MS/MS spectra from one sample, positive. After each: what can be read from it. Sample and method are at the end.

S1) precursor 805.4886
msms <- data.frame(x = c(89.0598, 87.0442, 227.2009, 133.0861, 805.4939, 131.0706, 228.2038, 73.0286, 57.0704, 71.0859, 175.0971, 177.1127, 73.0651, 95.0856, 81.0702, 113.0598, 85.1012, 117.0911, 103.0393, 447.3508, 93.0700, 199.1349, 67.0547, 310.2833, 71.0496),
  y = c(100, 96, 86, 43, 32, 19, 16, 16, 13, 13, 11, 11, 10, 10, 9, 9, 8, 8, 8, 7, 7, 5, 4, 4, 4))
C39H74NaO15+; most likely C39H74O15 as [M+Na]+. No structure assigned. This ion alone may not settle the call. RT = 414 s.
Fragment ions: 57.0704: C4H9+; 67.0547: C5H7+; 71.0496: C4H7O+; 71.0859: C5H11+; 73.0286: C3H5O2+; 73.0651: C4H9O+; 81.0702: C6H9+; 85.1012: C6H13+; 87.0442: C4H7O2+; 89.0598: C4H9O2+; 93.0700: C7H9+; 95.0856: C7H11+; 103.0393: C4H7O3+; 113.0598: C6H9O2+; 117.0911: C6H13O2+; 131.0706: C6H11O3+; 175.0971: C8H15O4+; 227.2009: C14H27O2+; 805.4939: precursor

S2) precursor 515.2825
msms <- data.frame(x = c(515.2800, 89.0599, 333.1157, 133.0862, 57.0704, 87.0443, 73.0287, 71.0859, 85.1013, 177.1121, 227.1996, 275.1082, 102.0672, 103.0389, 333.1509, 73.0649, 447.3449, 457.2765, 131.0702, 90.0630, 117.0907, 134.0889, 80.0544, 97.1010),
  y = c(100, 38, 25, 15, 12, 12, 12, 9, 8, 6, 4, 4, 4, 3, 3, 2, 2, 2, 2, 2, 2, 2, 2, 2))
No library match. Formula: undetermined. By mass alone: 131.0702 C6H11O3+, 103.0389 C4H7O3+, 89.0599 C4H9O2+, 87.0443 C4H7O2+, 85.1013 C6H13+, 73.0649 C4H9O+, 73.0287 C3H5O2+, 71.0859 C5H11+, 57.0704 C4H9+. Often a marker: 89.0599 (polyethylene glycol unit); isomers are possible. RT = 414 s

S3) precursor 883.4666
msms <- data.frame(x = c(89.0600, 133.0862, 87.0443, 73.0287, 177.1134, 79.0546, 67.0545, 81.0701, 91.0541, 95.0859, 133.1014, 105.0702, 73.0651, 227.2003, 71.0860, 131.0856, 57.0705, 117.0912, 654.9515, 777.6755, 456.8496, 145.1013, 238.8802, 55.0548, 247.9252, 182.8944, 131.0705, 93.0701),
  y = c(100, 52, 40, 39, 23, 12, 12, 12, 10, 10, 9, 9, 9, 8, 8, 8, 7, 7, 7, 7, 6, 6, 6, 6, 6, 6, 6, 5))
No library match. Formula: undetermined. By mass alone: 145.1013 C11H13+, 131.0856 C10H11+, 131.0705 C6H11O3+, 117.0912 C6H13O2+, 105.0702 C8H9+, 95.0859 C7H11+, 93.0701 C7H9+, 91.0541 C7H7+, 89.0600 C4H9O2+, 87.0443 C4H7O2+, 81.0701 C6H9+, 79.0546 C6H7+, 73.0651 C4H9O+, 73.0287 C3H5O2+, 71.0860 C5H11+, 67.0545 C5H7+, 57.0705 C4H9+, 55.0548 C4H7+. Often a marker: 89.0600 (polyethylene glycol unit); isomers are possible. RT = 413 s

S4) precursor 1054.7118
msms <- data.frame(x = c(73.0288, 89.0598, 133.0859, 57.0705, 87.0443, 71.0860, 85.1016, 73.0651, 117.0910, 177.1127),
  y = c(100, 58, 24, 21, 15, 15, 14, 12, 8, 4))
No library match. Formula: undetermined. By mass alone: 117.0910 C6H13O2+, 89.0598 C4H9O2+, 87.0443 C4H7O2+, 85.1016 C6H13+, 73.0651 C4H9O+, 73.0288 C3H5O2+, 71.0860 C5H11+, 57.0705 C4H9+. Often a marker: 89.0598 (polyethylene glycol unit); isomers are possible. RT = 417 s

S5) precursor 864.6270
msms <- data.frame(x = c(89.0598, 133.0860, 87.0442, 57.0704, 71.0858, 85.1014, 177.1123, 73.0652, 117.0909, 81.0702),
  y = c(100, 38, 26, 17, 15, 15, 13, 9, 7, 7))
C42H90NO16+; most likely C42H86O16 as [M+NH4]+. No structure assigned. RT = 418 s.
Candidates for C42H86O16 [M+NH4]+, with the chance of each: CCCCCCCCCCCCOCCOCCOCCOCCOCCOCCOCCOCCOCCOCCOCCOCCOCCOCCOCCO (0.30); other (0.70)
Fragment ions: 57.0704: C4H9+; 71.0858: C5H11+; 73.0652: C4H9O+; 81.0702: C6H9+; 85.1014: C6H13+; 87.0442: C4H7O2+; 89.0598: C4H9O2+; 117.0909: C6H13O2+

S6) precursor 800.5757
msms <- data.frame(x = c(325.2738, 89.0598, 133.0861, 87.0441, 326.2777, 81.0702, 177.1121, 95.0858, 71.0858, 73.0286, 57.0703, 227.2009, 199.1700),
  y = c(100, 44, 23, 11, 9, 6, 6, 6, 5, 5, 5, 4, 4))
Best ion formula, uncertain: C40H82NO14+. RT = 419 s.
Fragment ions: 57.0703: C4H9+; 71.0858: C5H11+; 73.0286: C3H5O2+; 81.0702: C6H9+; 87.0441: C4H7O2+; 89.0598: C4H9O2+; 95.0858: C7H11+; 199.1700: C12H23O2+; 227.2009: C14H27O2+; 325.2738: C20H37O3+

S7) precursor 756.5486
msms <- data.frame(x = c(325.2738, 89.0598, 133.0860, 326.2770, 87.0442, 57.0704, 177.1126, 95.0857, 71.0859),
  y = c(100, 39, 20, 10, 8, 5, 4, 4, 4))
Best ion formula, uncertain: C38H78NO13+. This ion alone may not settle the call. RT = 419 s.
Fragment ions: 57.0704: C4H9+; 71.0859: C5H11+; 87.0442: C4H7O2+; 89.0598: C4H9O2+; 95.0857: C7H11+; 325.2738: C20H37O3+

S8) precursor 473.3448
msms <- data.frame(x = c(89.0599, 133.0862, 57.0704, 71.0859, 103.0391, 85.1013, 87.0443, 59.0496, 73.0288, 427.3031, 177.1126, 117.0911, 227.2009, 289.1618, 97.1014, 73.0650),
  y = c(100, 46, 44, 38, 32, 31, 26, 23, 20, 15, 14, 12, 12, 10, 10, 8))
Best ion formula, uncertain: C24H50NaO7+. RT = 418 s.
Candidates for C24H50O7 [M+Na]+, with the chance of each: CCCCCCCCCCOCCOCCOCCOCCOCCOCCOCC (0.20); Hexaethylene glycol monododecyl ether, CCCCCCCCCCCCOCCOCCOCCOCCOCCOCCO (0.19); other (0.61)
Fragment ions: 57.0704: C4H9+; 59.0496: C3H7O+; 71.0859: C5H11+; 73.0288: C3H5O2+; 73.0650: C4H9O+; 85.1013: C6H13+; 87.0443: C4H7O2+; 97.1014: C7H13+; 103.0391: C4H7O3+; 117.0911: C6H13O2+; 227.2009: C14H27O2+; 289.1618: C12H26NaO6+; 427.3031: C22H44NaO6+ loss of C2H6O

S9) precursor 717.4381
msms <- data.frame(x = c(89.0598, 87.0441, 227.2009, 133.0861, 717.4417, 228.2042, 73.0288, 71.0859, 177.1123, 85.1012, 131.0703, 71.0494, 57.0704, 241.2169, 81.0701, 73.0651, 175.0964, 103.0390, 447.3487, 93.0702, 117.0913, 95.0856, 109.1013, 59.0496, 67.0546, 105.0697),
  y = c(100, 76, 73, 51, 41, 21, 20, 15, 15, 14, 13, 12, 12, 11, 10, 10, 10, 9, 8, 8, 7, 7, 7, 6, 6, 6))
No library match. Formula candidates: C32H65N2O15+ (score 0.13, explains 92%). By mass alone: 131.0703 C6H11O3+, 117.0913 C6H13O2+, 109.1013 C8H13+, 105.0697 C8H9+, 103.0390 C4H7O3+, 95.0856 C7H11+, 93.0702 C7H9+, 89.0598 C4H9O2+, 87.0441 C4H7O2+, 85.1012 C6H13+, 81.0701 C6H9+, 73.0651 C4H9O+, 73.0288 C3H5O2+, 71.0859 C5H11+, 71.0494 C4H7O+, 67.0546 C5H7+, 59.0496 C3H7O+, 57.0704 C4H9+. Often a marker: 89.0598 (polyethylene glycol unit); isomers are possible. RT = 417 s

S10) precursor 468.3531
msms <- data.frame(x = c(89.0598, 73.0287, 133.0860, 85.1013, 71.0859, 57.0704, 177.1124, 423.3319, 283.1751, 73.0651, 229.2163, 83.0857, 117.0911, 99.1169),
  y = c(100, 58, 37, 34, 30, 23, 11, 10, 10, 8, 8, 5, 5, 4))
C23H50NO8+; most likely C23H46O8 as [M+NH4]+. No structure assigned. RT = 418 s.
Candidates for C23H46O8 [M+NH4]+, with the chance of each: CCCCCCCCCCOCCOCCOCCOCCOCCOCCOC=O (in silico) (0.19); other (0.81)
Fragment ions: 57.0704: C4H9+; 71.0859: C5H11+; 73.0287: C3H5O2+; 73.0651: C4H9O+; 83.0857: C6H11+; 85.1013: C6H13+; 89.0598: C4H9O2+; 99.1169: C7H15+; 117.0911: C6H13O2+; 229.2163: C14H29O2+; 283.1751: C12H27O7+; 423.3319: C22H47O7+ loss of CH3NO

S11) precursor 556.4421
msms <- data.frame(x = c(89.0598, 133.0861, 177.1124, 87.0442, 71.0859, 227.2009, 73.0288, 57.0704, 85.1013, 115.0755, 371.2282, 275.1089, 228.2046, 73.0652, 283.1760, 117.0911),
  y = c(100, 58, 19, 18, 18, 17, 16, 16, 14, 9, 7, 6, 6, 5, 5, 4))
Tentatively Octaethylene glycol monododecyl ether, CCCCCCCCCCCCOCCOCCOCCOCCOCCOCCOCCOCCO or a related isomer (C28H58O9, [M+NH4]+). RT = 420 s.
Candidates for C28H58O9 [M+NH4]+, with the chance of each: Octaethylene glycol monododecyl ether, CCCCCCCCCCCCOCCOCCOCCOCCOCCOCCOCCOCCO (0.67); other (0.33)
Fragment ions: 57.0704: C4H9+; 71.0859: C5H11+; 73.0288: C3H5O2+; 73.0652: C4H9O+; 85.1013: C6H13+; 87.0442: C4H7O2+; 89.0598: C4H9O2+; 115.0755: C6H11O2+; 117.0911: C6H13O2+; 227.2009: C14H27O2+; 283.1760: C12H27O7+; 371.2282: C16H35O9+

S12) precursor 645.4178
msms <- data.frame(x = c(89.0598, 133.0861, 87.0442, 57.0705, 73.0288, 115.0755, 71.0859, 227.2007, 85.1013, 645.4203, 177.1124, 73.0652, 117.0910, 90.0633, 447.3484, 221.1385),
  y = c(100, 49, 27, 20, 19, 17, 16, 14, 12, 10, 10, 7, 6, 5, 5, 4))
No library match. Formula: undetermined. By mass alone: 117.0910 C6H13O2+, 115.0755 C6H11O2+, 89.0598 C4H9O2+, 87.0442 C4H7O2+, 85.1013 C6H13+, 73.0652 C4H9O+, 73.0288 C3H5O2+, 71.0859 C5H11+, 57.0705 C4H9+. Often a marker: 89.0598 (polyethylene glycol unit); isomers are possible. RT = 415 s

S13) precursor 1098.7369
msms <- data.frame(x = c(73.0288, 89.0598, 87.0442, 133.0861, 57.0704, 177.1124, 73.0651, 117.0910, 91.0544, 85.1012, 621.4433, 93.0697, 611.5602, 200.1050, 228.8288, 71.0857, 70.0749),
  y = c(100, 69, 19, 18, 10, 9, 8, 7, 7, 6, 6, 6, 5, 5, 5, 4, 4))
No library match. Formula: undetermined. By mass alone: 117.0910 C6H13O2+, 93.0697 C7H9+, 91.0544 C7H7+, 89.0598 C4H9O2+, 87.0442 C4H7O2+, 85.1012 C6H13+, 73.0651 C4H9O+, 73.0288 C3H5O2+, 57.0704 C4H9+. Often a marker: 89.0598 (polyethylene glycol unit); isomers are possible. RT = 416 s

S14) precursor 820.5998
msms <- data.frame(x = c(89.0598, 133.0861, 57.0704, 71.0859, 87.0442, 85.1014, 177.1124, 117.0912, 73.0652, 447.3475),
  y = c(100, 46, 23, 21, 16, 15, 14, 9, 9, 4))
C40H86NO15+; most likely C40H82O15 as [M+NH4]+. No structure assigned. RT = 418 s.
Candidates for C40H82O15 [M+NH4]+, with the chance of each: CCCCCCCCCCCCOCCOCCOCCOCCOCCOCCOCCOCCOCCOCCOCCOCCOCCOCCO (0.42); other (0.58)
Fragment ions: 57.0704: C4H9+; 71.0859: C5H11+; 73.0652: C4H9O+; 85.1014: C6H13+; 87.0442: C4H7O2+; 89.0598: C4H9O2+; 117.0912: C6H13O2+; 447.3475: C28H47O4+

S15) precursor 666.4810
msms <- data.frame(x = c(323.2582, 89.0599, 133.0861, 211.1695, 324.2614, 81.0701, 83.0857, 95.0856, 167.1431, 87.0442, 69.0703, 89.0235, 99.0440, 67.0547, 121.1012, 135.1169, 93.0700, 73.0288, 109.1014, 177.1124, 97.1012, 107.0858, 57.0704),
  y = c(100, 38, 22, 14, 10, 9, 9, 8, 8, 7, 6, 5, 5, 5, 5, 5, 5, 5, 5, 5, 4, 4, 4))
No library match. Formula: undetermined. By mass alone: 167.1431 C11H19O+, 135.1169 C10H15+, 121.1012 C9H13+, 99.0440 C5H7O2+, 95.0856 C7H11+, 89.0599 C4H9O2+, 89.0235 C3H5O3+, 87.0442 C4H7O2+, 83.0857 C6H11+, 81.0701 C6H9+, 69.0703 C5H9+, 67.0547 C5H7+. Often a marker: 89.0599 (polyethylene glycol unit); isomers are possible. RT = 417 s

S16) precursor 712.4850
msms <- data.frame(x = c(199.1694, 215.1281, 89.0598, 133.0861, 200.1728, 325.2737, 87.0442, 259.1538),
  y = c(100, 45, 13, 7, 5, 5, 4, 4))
Best ion formula, uncertain: C35H70NO13+. RT = 417 s.
Candidates for C35H66O13 [M+NH4]+, with the chance of each: CCCCCCCCCC(=O)OCCOCCOCCOCCOCCOCCOCCOCCOC(=O)CCCCCCCC(=O)O (in silico) (0.14); C=CC(=O)OCCOCCOCCOCCOCCOCCOCCOCCOCCOCCOC(=O)CCCCCCCCCCC (0.03); other (0.83)
Fragment ions: 87.0442: C4H7O2+; 89.0598: C4H9O2+; 199.1694: C12H23O2+; 215.1281: C11H19O4+; 259.1538: C13H23O5+; 325.2737: C20H37O3+

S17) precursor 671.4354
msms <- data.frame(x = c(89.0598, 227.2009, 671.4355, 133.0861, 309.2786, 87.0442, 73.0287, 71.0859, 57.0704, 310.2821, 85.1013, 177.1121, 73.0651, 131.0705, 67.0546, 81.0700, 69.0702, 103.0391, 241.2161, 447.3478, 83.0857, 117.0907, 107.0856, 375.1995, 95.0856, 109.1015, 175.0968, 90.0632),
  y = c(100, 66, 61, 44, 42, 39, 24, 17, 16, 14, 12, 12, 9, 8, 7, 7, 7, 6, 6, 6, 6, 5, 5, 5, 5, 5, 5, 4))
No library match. Formula candidates: C36H63O11+ (score 0.67, explains 96%). The first would be C36H62O11 as [M+H]+. Under C36H63O11+: assigned ions: 447.3478 C28H47O4+, 309.2786 C20H37O2+, 241.2161 C15H29O2+, 227.2009 C14H27O2+, 175.0968 C8H15O4+, 131.0705 C6H11O3+, 117.0907 C6H13O2+, 109.1015 C8H13+, 107.0856 C8H11+, 103.0391 C4H7O3+, 95.0856 C7H11+, 89.0598 C4H9O2+, 87.0442 C4H7O2+, 85.1013 C6H13+, 83.0857 C6H11+, 81.0700 C6H9+, 73.0651 C4H9O+, 73.0287 C3H5O2+, 71.0859 C5H11+, 69.0702 C5H9+, 67.0546 C5H7+, 57.0704 C4H9+. RT = 416 s

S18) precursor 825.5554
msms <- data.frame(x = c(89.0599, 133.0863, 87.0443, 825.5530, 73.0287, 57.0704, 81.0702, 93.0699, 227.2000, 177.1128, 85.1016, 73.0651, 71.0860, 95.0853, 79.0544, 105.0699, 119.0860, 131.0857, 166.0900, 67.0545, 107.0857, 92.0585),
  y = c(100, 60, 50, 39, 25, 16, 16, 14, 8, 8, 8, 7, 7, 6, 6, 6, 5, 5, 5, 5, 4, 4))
C40H82NaO15+; most likely C40H82O15 as [M+Na]+. No structure assigned. This ion alone may not settle the call. RT = 418 s.
Fragment ions: 57.0704: C4H9+; 67.0545: C5H7+; 71.0860: C5H11+; 73.0287: C3H5O2+; 73.0651: C4H9O+; 79.0544: C6H7+; 81.0702: C6H9+; 85.1016: C6H13+; 87.0443: C4H7O2+; 89.0599: C4H9O2+; 93.0699: C7H9+; 95.0853: C7H11+; 105.0699: C8H9+; 107.0857: C8H11+; 119.0860: C9H11+; 131.0857: C10H11+; 227.2000: C14H27O2+; 825.5530: precursor

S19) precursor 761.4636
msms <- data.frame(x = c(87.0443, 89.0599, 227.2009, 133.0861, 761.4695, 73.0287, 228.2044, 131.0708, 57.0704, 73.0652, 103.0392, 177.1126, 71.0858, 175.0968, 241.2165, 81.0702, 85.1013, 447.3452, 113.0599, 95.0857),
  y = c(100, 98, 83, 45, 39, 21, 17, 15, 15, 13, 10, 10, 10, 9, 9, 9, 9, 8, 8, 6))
Best ion formula, uncertain: C37H70NaO14+. This ion alone may not settle the call. RT = 415 s.
Fragment ions: 57.0704: C4H9+; 71.0858: C5H11+; 73.0287: C3H5O2+; 73.0652: C4H9O+; 81.0702: C6H9+; 85.1013: C6H13+; 87.0443: C4H7O2+; 89.0599: C4H9O2+; 95.0857: C7H11+; 103.0392: C4H7O3+; 113.0599: C6H9O2+; 131.0708: C6H11O3+; 175.0968: C8H15O4+; 227.2009: C14H27O2+; 241.2165: C15H29O2+; 447.3452: C26H48NaO4+; 761.4695: precursor

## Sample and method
Mass spectrometer: Q Exactive
Sample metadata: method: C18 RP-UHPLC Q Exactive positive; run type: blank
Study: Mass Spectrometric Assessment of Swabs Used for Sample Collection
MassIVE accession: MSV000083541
